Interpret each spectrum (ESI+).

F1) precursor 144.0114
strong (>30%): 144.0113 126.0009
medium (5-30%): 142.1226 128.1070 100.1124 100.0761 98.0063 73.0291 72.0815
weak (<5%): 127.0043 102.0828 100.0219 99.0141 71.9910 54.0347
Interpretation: Tentative composition C5H6NO2S+. Estimated probability 0.79. Elutes at 620 s. Energy setting: 30.
Peak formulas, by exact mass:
  144.0113: C5H6NO2S+ (precursor)
  126.0009: C5H4NOS+
  100.0219: C4H6NS+
  98.0063: C4H4NS+
  73.0291: C3H5O2+
  71.9910: C2H2NS+
  54.0347: C3H4N+

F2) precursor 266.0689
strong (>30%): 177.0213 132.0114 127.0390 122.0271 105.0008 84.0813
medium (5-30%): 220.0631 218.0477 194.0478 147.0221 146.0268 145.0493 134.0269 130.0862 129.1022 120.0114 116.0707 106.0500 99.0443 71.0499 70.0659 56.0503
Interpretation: Ion C9H16NO6S+, likely [M+H]+ of C9H15NO6S; structure open. Class: Carboxylic acids and derivatives. Estimated probability 0.79. Elutes at 623 s. Energy setting: 30.
Peak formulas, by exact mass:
  220.0631: C8H14NO4S+
  218.0477: C8H12NO4S+
  194.0478: C6H12NO4S+
  177.0213: C6H9O4S+
  146.0268: C5H8NO2S+
  145.0493: C6H9O4+
  134.0269: C4H8NO2S+
  132.0114: C4H6NO2S+
  130.0862: C6H12NO2+
  127.0390: C6H7O3+
  122.0271: C3H8NO2S+
  120.0114: C3H6NO2S+
  116.0707: C5H10NO2+
  106.0500: C3H8NO3+
  105.0008: C3H5O2S+
  99.0443: C5H7O2+
  84.0813: C5H10N+
  71.0499: C4H7O+
  70.0659: C4H8N+
  56.0503: C3H6N+

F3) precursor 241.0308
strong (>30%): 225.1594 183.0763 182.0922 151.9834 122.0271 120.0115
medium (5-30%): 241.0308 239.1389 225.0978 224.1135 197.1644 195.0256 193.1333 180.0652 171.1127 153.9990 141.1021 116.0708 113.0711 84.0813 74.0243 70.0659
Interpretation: Likely Cystine, NC(CSSCC(N)C(=O)O)C(=O)O or a close isomer (C6H12N2O4S2, [M+H]+). Class: Carboxylic acids and derivatives. Estimated probability 0.72. Elutes at 624 s. Energy setting: 30.
Ranked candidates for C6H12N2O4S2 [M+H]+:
  Cystine, NC(CSSCC(N)C(=O)O)C(=O)O: 0.36
  none of these: 0.64
Peak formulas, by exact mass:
  241.0308: C6H13N2O4S2+ (precursor)
  195.0256: C5H11N2O2S2+
  153.9990: C3H8NO2S2+
  151.9834: C3H6NO2S2+
  122.0271: C3H8NO2S+
  120.0115: C3H6NO2S+
  116.0708: C5H10NO2+
  113.0711: C5H9N2O+
  84.0813: C5H10N+
  74.0243: C2H4NO2+
  70.0659: C4H8N+

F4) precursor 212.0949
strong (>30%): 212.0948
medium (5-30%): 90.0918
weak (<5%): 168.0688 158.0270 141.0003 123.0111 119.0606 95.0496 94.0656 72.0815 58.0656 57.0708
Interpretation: Tentative composition C7H18NO4S+. Estimated probability 0.78. Elutes at 627 s. Energy setting: 30.
Ranked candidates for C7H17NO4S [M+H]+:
  C[N+](C)(CCO)CCCS(=O)(=O)[O-]: 0.28
  CCN(CCO)CCCS(=O)(=O)O (in silico): 0.03
  none of these: 0.69
Peak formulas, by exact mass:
  212.0948: C7H18NO4S+ (precursor)
  168.0688: C5H14NO3S+
  123.0111: C3H7O3S+
  95.0496: C6H7O+
  94.0656: C6H8N+
  90.0918: C4H12NO+
  72.0815: C4H10N+
  58.0656: C3H8N+
  57.0708: C4H9+

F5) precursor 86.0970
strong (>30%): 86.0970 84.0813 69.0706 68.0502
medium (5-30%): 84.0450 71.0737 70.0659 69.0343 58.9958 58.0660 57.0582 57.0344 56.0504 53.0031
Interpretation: Ion C5H12N+, likely [M+H]+ of C5H11N; structure open. Elutes at 628 s. Energy setting: 30.

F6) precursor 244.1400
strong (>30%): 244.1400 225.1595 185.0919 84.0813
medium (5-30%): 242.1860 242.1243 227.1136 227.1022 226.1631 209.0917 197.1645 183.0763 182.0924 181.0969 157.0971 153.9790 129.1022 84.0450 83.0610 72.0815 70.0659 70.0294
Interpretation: Tentative composition C9H18N5O3+. This spectrum alone may not be enough to confirm it. Estimated probability 0.74. The spectrum may be mixed. Elutes at 628 s. Energy setting: 30.
Peak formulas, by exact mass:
  244.1400: C9H18N5O3+ (precursor)
  227.1136: C9H15N4O3+
  185.0919: C8H13N2O3+
  183.0763: C8H11N2O3+
  182.0924: C8H12N3O2+
  157.0971: C7H13N2O2+
  129.1022: C6H13N2O+
  84.0813: C5H10N+
  84.0450: C4H6NO+
  83.0610: C4H7N2+
  72.0815: C4H10N+
  70.0659: C4H8N+
  70.0294: C3H4NO+

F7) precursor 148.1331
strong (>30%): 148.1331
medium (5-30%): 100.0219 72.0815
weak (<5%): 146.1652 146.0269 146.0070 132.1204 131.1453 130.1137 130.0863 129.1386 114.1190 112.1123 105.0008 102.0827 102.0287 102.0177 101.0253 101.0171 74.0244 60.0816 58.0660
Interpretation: Ion C7H18NO2+, likely [M+H]+ of C7H17NO2; structure open. Elutes at 629 s. Energy setting: 30.

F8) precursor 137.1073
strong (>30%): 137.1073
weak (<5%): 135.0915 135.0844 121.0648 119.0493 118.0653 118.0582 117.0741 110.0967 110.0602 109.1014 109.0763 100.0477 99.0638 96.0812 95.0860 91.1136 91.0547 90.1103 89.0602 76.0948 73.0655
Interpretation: Tentative composition C8H13N2+. This spectrum alone may not be enough to confirm it. Elutes at 630 s. Energy setting: 30.

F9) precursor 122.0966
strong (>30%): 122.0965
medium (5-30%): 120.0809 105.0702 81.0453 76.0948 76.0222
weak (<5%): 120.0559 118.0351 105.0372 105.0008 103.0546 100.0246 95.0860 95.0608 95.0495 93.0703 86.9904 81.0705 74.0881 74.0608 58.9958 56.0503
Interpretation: Tentative composition C8H12N+. This spectrum alone may not be enough to confirm it. Elutes at 630 s. Energy setting: 30.

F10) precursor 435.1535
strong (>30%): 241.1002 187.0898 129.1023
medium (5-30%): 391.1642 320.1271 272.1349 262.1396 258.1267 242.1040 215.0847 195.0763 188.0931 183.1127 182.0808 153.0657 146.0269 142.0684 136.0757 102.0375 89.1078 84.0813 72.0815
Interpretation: Precursor loses CO2 to 391.1642. Low-mass fragments fit 136.0757 C8H10NO+, 129.1023 C6H13N2O+, 89.1078 C4H13N2+, 84.0813 C5H10N+, 72.0815 C4H10N+. Formula candidates: C16H27N4O8S+ (score 0.12, explains 97%). Elutes at 630 s. Energy setting: 30.

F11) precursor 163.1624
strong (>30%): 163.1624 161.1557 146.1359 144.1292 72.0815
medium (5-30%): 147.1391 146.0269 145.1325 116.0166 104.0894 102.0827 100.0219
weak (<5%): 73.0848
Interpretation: Precursor loses NH3 to 146.1359. Elutes at 631 s. Energy setting: 30.

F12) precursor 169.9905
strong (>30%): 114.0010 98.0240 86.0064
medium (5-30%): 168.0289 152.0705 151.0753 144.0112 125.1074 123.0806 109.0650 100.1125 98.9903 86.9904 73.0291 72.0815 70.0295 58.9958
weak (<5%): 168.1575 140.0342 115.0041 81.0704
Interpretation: Tentative composition C6H4NO3S+. Estimated probability 0.79. Elutes at 631 s. Energy setting: 30.
Peak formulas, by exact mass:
  114.0010: C4H4NOS+
  98.9903: C4H3OS+
  98.0240: C4H4NO2+
  86.9904: C3H3OS+
  86.0064: C3H4NS+
  70.0295: C3H4NO+

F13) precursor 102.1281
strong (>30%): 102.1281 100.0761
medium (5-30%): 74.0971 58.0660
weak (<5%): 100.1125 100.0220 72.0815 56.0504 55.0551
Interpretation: Tentative composition C6H16N+. This spectrum alone may not be enough to confirm it. Elutes at 632 s. Energy setting: 30.

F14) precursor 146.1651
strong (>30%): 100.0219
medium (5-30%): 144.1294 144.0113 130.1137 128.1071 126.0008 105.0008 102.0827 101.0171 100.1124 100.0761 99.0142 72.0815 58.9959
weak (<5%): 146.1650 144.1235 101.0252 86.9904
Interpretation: Ion formula C7H20N3+; adduct and structure open. Much of the strong signal is not assigned to this ion. The spectrum may be mixed. Elutes at 633 s. Energy setting: 30.

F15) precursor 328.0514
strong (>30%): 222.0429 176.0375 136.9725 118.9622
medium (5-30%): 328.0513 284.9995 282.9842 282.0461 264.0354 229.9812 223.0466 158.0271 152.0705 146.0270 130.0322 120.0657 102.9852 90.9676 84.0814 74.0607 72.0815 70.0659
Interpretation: Precursor loses CH2O2 to 282.0461, CH2O2 + H2O to 264.0354. Low-mass fragments fit 120.0657 C4H10NO3+, 84.0814 C5H10N+, 74.0607 C3H8NO+, 72.0815 C4H10N+, 70.0659 C4H8N+. Formula candidates: C10H18NO7S2+ (score 0.24, explains 89%). Elutes at 634 s. Energy setting: 30.

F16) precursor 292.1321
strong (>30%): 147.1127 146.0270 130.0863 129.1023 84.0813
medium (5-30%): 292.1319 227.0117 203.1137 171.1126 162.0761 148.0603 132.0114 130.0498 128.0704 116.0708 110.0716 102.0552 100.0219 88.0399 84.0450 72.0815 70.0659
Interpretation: Ion C11H22N3O4S+, likely [M+H]+ of C11H21N3O4S; structure open. Estimated probability 0.77. Elutes at 634 s. Energy setting: 30.
Peak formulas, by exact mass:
  292.1319: C11H22N3O4S+ (precursor)
  171.1126: C8H15N2O2+
  162.0761: C6H12NO4+
  148.0603: C5H10NO4+
  147.1127: C6H15N2O2+
  146.0270: C5H8NO2S+
  132.0114: C4H6NO2S+
  130.0863: C6H12NO2+
  130.0498: C5H8NO3+
  129.1023: C6H13N2O+
  128.0704: C6H10NO2+
  116.0708: C5H10NO2+
  110.0716: C5H8N3+
  102.0552: C4H8NO2+
  100.0219: C4H6NS+
  88.0399: C3H6NO2+
  84.0813: C5H10N+
  84.0450: C4H6NO+
  72.0815: C4H10N+
  70.0659: C4H8N+

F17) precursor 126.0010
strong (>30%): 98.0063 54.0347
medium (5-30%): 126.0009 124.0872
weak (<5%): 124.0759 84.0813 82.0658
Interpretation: Tentative composition C5H4NOS+. Another ion of the same compound would help confirm this. Estimated probability 0.75. Elutes at 635 s. Energy setting: 30.
Peak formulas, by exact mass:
  126.0009: C5H4NOS+ (precursor)
  98.0063: C4H4NS+
  54.0347: C3H4N+

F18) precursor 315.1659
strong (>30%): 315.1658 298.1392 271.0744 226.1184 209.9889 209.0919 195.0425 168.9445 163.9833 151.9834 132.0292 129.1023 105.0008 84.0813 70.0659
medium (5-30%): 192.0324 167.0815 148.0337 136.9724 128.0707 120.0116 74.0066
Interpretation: Tentative composition C13H23N4O5+. Much of the strong signal is not assigned to this ion. Elutes at 636 s. Energy setting: 30.

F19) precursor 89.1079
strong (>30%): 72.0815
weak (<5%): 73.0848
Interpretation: Ion C4H13N2+, likely [M+H]+ of C4H12N2; structure open. Estimated probability 0.81. Elutes at 636 s. Energy setting: 30.
Ranked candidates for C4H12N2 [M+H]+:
  Putrescine, NCCCCN: 0.16
  1,1-Dimethylethylenediamine, CN(C)CCN: 0.05
  N-Ethylethylenediamine, CCNCCN: 0.03
  none of these: 0.76
Peak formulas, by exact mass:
  72.0815: C4H10N+

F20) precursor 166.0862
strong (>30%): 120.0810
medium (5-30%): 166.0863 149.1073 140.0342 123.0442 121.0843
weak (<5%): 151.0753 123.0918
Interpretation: Likely Phenylalanine, NC(Cc1ccccc1)C(=O)O (C9H11NO2, [M+H]+). Class: Carboxylic acids and derivatives. Estimated probability 0.89. Elutes at 637 s. Energy setting: 30.
Ranked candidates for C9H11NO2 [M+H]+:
  Phenylalanine, NC(Cc1ccccc1)C(=O)O: 0.89
  none of these: 0.11
Peak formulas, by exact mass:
  166.0863: C9H12NO2+ (precursor)
  123.0442: C7H7O2+
  120.0810: C8H10N+ phenylalanine immonium

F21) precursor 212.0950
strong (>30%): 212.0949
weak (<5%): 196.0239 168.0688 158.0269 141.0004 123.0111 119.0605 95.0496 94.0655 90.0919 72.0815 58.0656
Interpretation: Tentative composition C7H18NO4S+. Estimated probability 0.78. Elutes at 638 s. Energy setting: 30.
Ranked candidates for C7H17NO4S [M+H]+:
  C[N+](C)(CCO)CCCS(=O)(=O)[O-]: 0.28
  CCN(CCO)CCCS(=O)(=O)O (in silico): 0.03
  none of these: 0.69
Peak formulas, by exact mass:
  212.0949: C7H18NO4S+ (precursor)
  168.0688: C5H14NO3S+
  123.0111: C3H7O3S+
  95.0496: C6H7O+
  94.0655: C6H8N+
  90.0919: C4H12NO+
  72.0815: C4H10N+
  58.0656: C3H8N+

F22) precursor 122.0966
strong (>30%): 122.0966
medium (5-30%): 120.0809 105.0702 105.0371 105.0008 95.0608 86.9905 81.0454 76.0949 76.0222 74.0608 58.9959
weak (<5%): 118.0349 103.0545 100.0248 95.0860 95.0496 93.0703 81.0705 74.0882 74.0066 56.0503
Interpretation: Tentative composition C8H12N+. Another ion of the same compound would help confirm this. Elutes at 641 s. Energy setting: 30.

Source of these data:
Source: Mus musculus gut microbiota
Instrument: Thermo Q Exactive Orbitrap
Study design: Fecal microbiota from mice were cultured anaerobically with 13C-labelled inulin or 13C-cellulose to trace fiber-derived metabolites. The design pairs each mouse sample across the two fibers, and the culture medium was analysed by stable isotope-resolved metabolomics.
Treatment: 13C-cellulose
Method: HILIC positive mode
Material: culture medium of fecal microbiota
Time: 24 h
Dose: 4 g/L
Dataset: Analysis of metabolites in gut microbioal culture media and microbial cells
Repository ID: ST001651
